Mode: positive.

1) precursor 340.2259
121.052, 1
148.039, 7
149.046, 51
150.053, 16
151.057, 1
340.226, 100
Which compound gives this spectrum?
Likely siloxane background ion. Confidence 0.95. Retention 15.1 min.

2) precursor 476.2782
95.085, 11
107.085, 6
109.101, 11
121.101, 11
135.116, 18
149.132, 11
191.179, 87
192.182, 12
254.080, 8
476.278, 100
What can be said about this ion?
By mass alone: 121.101 C9H13+, 109.101 C8H13+, 107.085 C8H11+, 95.085 C7H11+. Retention 15.0 min.

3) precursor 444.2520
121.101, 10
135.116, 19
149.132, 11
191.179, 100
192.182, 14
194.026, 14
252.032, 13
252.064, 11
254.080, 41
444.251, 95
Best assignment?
By mass alone: 135.116 C10H15+, 121.101 C9H13+. Tentative formulas, best first: C21H38N3O5S+ (82% of fragment height). Retention 15.1 min.

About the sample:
Organism or sample type: Smenospongia (sponge)
Study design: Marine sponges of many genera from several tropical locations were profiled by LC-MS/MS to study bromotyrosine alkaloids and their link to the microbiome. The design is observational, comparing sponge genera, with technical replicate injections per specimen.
Sample metadata: setting: Florida Keys; material: frozen sponge tissue; method: C18 reversed phase, positive ESI, Bruker ImpactII Qq-TOF; extract: dichloromethane-methanol (1:1)
Data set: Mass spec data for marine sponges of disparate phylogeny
Keywords: Marine sponge, Natural products
